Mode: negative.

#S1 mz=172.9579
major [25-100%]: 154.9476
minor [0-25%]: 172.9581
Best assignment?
Likely inorganic or metal-containing ion. Estimated probability 0.80. Observed at 1595 s.

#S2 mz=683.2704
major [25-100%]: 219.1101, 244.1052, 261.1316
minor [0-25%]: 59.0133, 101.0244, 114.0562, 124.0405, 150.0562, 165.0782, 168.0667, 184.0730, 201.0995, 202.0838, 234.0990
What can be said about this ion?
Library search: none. No confident formula. By mass alone: 124.0405 C6H6NO2-, 114.0562 C5H8NO2-. Observed at 1596 s.

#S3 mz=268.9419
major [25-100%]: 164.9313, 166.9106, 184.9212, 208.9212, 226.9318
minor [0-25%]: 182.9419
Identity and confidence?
Likely inorganic or metal-containing ion. Estimated probability 0.80. Observed at 1600 s.

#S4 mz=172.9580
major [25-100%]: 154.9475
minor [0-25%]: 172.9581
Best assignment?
Likely inorganic or metal-containing ion. Estimated probability 0.80. Observed at 1603 s.

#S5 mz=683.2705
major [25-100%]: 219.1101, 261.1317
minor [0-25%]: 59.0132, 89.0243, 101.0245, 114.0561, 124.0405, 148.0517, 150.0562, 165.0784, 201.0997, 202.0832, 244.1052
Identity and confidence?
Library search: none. No confident formula. By mass alone: 124.0405 C6H6NO2-, 114.0561 C5H8NO2-, 101.0245 C4H5O3-. Observed at 1603 s.

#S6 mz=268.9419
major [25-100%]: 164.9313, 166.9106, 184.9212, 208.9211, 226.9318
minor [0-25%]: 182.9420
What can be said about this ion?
Likely inorganic or metal-containing ion. Estimated probability 0.80. Observed at 1608 s.

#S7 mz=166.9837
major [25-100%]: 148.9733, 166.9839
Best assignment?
Reads as iron adduct ion (FeC3H11O2S-). Estimated probability 0.82. Observed at 1608 s.

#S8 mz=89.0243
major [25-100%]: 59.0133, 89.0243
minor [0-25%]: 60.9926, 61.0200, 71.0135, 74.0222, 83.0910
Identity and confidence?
Ion C3H5O3-, likely [M-H]- of C3H6O3; structure open. Estimated probability 0.89. Observed at 1610 s.
Peaks: 89.0243 = precursor | 71.0135 = C3H3O2- (H2O lost) | 60.9926 = CHO3- (C2H4 lost) | 59.0133 = C2H3O2- (CH2O lost)
Ranked candidates for C3H6O3 [M-H]-: 3-hydroxypropionic acid, O=C(O)CCO, p=0.49 | Dihydroxyacetone, O=C(CO)CO, p=0.14 | oxetane-2,2-diol, OC1(O)CCO1, p=0.03 | other, p=0.34

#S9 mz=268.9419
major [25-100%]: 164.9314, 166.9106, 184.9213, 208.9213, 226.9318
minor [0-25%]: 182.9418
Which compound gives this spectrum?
Likely inorganic or metal-containing ion. Estimated probability 0.80. Observed at 1615 s.

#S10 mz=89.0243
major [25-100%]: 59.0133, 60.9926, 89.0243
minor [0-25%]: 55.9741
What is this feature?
Best ion formula, uncertain: C3H5O3-. Estimated probability 0.73. Observed at 1618 s.
Peaks: 89.0243 = precursor | 60.9926 = CHO3- (C2H4 lost) | 59.0133 = C2H3O2- (CH2O lost)
Ranked candidates for C3H6O3 [M-H]-: 3-hydroxypropionic acid, O=C(O)CCO, p=0.07 | oxetane-2,2-diol, OC1(O)CCO1, p=0.04 | other, p=0.89

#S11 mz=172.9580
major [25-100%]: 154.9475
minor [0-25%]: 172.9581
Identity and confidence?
Likely inorganic or metal-containing ion. Estimated probability 0.80. Observed at 1618 s.

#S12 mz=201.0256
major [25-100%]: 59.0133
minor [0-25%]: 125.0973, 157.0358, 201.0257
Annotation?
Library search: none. No confident formula. Mass differences fit CO2 to 157.0358. Observed at 1618 s.

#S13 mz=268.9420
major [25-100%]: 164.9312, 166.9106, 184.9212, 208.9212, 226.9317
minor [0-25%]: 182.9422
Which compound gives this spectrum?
Likely inorganic or metal-containing ion. Estimated probability 0.80. Observed at 1623 s.

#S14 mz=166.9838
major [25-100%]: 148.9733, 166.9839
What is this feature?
Reads as iron adduct ion (FeC3H11O2S-). This scan alone may not settle the call. Estimated probability 0.80. Observed at 1623 s.

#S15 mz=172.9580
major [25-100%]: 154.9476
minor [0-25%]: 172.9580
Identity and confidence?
Likely inorganic or metal-containing ion. Estimated probability 0.80. Observed at 1626 s.

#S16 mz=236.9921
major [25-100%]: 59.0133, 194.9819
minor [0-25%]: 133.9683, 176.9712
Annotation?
Likely inorganic or metal-containing ion. Estimated probability 0.80. The spectrum may be mixed. Observed at 1628 s.

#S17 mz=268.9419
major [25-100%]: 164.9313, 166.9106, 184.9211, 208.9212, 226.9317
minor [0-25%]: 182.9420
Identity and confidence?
Likely inorganic or metal-containing ion. Estimated probability 0.80. Observed at 1630 s.

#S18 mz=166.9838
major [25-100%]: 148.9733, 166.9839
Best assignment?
Reads as iron adduct ion (FeC3H11O2S-). This scan alone may not settle the call. Estimated probability 0.80. Observed at 1631 s.

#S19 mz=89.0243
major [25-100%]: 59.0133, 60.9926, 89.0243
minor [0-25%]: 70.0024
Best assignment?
Best ion formula, uncertain: C3H5O3-. Estimated probability 0.61. Observed at 1633 s.
Peaks: 89.0243 = precursor | 60.9926 = CHO3- (C2H4 lost) | 59.0133 = C2H3O2- (CH2O lost)

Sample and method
Sample origin: Mus musculus
Instrument: Thermo Exactive Plus Orbitrap
Sample: time: 9 h; method: HILIC, negative mode; material: bone marrow-derived macrophages; treatment: medium control (no LPS, complete medium); genotype: wild type; chromatography: HILIC; XBridge BEH Amide (150 x 2.1mm, 2.5um)
Project: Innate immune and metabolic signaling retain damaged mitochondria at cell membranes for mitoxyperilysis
